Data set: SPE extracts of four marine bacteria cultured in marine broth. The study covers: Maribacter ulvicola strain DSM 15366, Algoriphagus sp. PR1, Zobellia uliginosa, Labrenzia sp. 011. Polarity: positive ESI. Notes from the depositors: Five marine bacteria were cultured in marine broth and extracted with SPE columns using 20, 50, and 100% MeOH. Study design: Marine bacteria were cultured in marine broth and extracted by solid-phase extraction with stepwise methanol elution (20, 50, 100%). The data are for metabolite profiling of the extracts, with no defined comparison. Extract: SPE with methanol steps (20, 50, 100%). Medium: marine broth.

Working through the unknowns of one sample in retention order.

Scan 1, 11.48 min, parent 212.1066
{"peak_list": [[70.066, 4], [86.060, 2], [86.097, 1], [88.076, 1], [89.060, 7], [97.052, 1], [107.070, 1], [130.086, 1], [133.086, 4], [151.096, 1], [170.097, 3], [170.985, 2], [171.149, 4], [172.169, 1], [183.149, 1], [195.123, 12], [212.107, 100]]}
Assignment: The ion is C14H14NO+. This ion alone may not settle the call.

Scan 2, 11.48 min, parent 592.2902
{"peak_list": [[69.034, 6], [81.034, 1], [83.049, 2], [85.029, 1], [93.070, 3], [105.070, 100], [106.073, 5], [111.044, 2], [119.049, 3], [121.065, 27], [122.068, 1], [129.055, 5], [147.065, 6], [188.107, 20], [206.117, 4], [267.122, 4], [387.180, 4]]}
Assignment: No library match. Ranked ion formulas (unconfirmed): C34H42NO8+ (93% of fragment height). Fragments with one fitting formula: 129.055 C6H9O3+, 121.065 C8H9O+, 105.070 C8H9+, 69.034 C4H5O+.

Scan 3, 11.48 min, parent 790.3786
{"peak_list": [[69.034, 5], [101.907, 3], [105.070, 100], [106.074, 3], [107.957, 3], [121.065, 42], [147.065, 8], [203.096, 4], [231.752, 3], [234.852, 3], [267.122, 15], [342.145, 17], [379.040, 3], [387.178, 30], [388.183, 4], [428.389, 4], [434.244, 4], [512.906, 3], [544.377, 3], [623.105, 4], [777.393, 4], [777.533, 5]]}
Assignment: C44H56NO12+; most likely C22H26O6 as [2M+NH4]+. No structure assigned. This ion alone may not settle the call.

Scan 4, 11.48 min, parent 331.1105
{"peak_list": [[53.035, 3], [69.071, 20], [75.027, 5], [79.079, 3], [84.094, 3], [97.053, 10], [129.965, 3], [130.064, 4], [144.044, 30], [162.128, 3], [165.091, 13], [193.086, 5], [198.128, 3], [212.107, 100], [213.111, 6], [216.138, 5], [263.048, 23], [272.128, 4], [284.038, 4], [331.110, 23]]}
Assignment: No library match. Ranked ion formulas (unconfirmed): C17H19N2O3S+ (75% of fragment height). Top candidate: [M+H]+ of C17H18N2O3S. Precursor loses C5H8 to 263.048. Fragments with one fitting formula: 69.071 C5H9+.

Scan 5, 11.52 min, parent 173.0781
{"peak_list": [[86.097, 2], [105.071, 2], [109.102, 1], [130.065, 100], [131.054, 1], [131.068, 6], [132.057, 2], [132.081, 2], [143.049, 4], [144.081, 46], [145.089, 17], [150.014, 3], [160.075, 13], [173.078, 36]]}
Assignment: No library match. No confident formula.

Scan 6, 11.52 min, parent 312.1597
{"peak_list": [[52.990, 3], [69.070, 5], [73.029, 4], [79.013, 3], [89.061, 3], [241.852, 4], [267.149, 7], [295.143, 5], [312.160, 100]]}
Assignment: Ion formula probably C19H22NO3+.

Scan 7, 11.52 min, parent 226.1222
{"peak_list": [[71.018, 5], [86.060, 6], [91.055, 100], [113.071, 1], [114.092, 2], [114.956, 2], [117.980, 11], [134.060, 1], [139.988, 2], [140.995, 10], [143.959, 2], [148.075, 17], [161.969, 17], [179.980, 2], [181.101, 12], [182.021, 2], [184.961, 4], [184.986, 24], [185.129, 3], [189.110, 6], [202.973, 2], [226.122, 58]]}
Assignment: C15H16NO+; most likely C15H15NO as [M+H]+. No structure assigned. Class: Benzene and substituted derivatives.
Possible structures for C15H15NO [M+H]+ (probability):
- N-Benzyl-2-phenylacetamide, O=C(Cc1ccccc1)NCc1ccccc1 (0.24)
- N,N-dibenzylformamide, O=CN(Cc1ccccc1)Cc1ccccc1 (0.06)
- something else (0.70)

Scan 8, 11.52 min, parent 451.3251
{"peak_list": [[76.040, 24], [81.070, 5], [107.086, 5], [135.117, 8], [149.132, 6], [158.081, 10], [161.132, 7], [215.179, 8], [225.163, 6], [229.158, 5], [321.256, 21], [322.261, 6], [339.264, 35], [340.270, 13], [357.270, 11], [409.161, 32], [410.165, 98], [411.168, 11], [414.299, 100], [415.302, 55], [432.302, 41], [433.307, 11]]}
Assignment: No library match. No confident formula. Precursor loses 2 H2O to 415.302. Fragments with one fitting formula: 161.132 C12H17+, 149.132 C11H17+, 135.117 C10H15+, 81.070 C6H9+, 76.040 C2H6NO2+.

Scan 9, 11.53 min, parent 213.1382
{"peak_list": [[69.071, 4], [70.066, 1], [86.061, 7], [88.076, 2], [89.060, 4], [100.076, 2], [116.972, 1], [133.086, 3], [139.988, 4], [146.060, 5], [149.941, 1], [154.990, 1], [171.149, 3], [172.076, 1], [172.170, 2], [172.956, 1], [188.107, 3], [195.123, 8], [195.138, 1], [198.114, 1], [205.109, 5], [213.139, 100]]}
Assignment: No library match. No confident formula. Fragments with one fitting formula: 70.066 C4H8N+, 69.071 C5H9+.

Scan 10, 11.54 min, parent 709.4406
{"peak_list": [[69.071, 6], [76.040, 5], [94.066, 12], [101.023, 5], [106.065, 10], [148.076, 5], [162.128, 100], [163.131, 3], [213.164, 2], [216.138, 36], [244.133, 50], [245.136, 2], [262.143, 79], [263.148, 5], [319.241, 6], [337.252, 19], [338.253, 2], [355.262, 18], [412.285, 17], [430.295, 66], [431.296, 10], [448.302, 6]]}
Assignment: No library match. No confident formula. Fragments with one fitting formula: 162.128 C11H16N+, 106.065 C7H8N+, 94.066 C6H8N+, 76.040 C2H6NO2+, 69.071 C5H9+.

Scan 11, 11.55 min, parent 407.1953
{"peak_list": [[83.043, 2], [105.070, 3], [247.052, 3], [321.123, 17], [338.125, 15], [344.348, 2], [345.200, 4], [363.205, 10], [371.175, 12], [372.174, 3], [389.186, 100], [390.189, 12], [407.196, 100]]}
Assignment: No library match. Ranked ion formulas (unconfirmed): C24H27N2O4+ (69% of fragment height). Top candidate: [M+H]+ of C24H26N2O4. Precursor loses H2O to 389.186, 2 H2O to 371.175.

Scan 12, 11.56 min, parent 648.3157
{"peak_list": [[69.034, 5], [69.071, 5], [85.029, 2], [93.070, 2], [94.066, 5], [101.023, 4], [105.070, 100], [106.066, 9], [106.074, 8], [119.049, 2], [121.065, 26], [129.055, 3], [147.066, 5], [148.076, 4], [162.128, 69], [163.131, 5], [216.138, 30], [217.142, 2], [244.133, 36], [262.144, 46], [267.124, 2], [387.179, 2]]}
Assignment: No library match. No confident formula. Fragments with one fitting formula: 162.128 C11H16N+, 121.065 C8H9O+, 106.066 C7H8N+, 105.070 C8H9+, 69.034 C4H5O+.

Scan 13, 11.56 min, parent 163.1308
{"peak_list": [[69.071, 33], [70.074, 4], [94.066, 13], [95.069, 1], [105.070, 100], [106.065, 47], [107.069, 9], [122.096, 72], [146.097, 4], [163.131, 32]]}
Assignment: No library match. No confident formula.

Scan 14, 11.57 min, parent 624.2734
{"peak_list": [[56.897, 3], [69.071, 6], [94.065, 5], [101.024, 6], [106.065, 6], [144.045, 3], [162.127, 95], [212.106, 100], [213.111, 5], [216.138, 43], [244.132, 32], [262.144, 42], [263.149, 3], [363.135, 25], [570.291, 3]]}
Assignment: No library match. No confident formula. Fragments with one fitting formula: 162.127 C11H16N+, 106.065 C7H8N+, 101.024 C4H5O3+, 69.071 C5H9+.

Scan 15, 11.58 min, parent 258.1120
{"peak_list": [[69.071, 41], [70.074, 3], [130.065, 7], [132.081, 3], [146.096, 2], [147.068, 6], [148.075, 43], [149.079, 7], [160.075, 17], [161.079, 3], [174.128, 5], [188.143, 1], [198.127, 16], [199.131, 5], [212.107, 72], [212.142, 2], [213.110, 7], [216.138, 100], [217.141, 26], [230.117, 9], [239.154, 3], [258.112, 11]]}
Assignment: Ion formula probably C15H16NO3+. The call may need more than this one scan.

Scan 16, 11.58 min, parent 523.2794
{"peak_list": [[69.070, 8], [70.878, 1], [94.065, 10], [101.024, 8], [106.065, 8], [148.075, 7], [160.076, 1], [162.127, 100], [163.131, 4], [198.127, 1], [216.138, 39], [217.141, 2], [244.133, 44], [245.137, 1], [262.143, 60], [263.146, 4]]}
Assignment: Ion formula probably C30H39N2O6+. Class: Benzene and substituted derivatives.

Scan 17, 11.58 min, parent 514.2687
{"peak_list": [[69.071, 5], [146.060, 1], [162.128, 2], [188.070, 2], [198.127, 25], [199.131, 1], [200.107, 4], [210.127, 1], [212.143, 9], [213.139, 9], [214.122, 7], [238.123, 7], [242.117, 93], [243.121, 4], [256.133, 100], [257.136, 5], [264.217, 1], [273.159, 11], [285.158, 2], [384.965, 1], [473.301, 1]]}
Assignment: Ion formula probably C31H36N3O4+.

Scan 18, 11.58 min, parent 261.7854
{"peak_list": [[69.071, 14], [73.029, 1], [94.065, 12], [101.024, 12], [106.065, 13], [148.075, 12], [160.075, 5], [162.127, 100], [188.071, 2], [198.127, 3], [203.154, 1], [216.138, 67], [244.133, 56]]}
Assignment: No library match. No confident formula.

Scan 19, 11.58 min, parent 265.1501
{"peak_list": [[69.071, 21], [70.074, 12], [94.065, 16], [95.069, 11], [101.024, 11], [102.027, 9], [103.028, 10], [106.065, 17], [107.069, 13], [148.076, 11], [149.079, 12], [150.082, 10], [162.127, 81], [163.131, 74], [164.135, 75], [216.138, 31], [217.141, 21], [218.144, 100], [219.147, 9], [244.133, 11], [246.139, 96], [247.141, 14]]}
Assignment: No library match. No confident formula. Fragments with one fitting formula: 106.065 C7H8N+, 94.065 C6H8N+.

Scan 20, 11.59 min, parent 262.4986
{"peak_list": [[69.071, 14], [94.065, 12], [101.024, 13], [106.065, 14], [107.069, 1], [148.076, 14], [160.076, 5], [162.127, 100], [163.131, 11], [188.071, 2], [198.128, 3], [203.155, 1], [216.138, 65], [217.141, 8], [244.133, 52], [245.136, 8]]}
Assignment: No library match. No confident formula.

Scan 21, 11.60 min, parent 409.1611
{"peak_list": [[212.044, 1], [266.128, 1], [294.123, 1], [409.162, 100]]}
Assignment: Ion formula probably C22H26NaO6+.
Possible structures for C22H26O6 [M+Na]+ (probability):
- Tofogliflozin, CCc1ccc(Cc2ccc3c(c2)C2(OC3)OC(CO)C(O)C(O)C2O)cc1 (0.10)
- something else (0.90)

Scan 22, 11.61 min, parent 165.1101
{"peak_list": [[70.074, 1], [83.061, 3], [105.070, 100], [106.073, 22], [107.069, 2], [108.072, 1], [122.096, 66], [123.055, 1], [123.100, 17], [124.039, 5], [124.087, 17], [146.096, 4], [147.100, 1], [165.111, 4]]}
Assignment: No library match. No confident formula.
